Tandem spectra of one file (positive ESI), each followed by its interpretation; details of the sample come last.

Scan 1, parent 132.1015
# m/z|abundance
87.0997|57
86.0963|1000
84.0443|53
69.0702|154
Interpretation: [M+H]+ of C6H13NO2; a weak lead is Leucine, CC(C)CC(N)C(=O)O or something close to it. Class: Carboxylic acids and derivatives. RT 1.7 min.
Peaks:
m/z 69.0702 C5H9+ (loss of CH5NO2)
m/z 84.0443 C4H6NO+ (loss of C2H8O)
m/z 86.0963 C5H12N+ (loss of CH2O2)
Candidates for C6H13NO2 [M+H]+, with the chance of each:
62% Leucine, CC(C)CC(N)C(=O)O
5% Isoleucine, CCC(C)C(N)C(=O)O
33% not listed

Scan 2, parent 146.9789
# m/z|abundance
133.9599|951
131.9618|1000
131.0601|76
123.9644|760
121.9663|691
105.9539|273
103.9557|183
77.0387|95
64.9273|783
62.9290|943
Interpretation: Likely inorganic or metal-containing ion. RT 27.2 min.

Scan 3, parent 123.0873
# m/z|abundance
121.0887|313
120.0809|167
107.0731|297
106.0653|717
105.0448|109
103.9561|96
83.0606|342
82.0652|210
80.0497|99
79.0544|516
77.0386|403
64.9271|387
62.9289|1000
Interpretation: Unassigned. RT 27.3 min.

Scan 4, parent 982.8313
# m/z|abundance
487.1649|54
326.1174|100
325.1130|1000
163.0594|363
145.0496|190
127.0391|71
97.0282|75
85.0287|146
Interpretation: Small ions: 145.0496 C6H9O4+, 127.0391 C6H7O3+, 97.0282 C5H5O2+, 85.0287 C4H5O2+. RT 5.9 min.

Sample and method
Organism or sample type: Pseudo-nitzschia multistriata
MS platform: Bruker Daltonics maXis series
Material: cell pellet endo-metabolites
Medium: artificial sea water
Study: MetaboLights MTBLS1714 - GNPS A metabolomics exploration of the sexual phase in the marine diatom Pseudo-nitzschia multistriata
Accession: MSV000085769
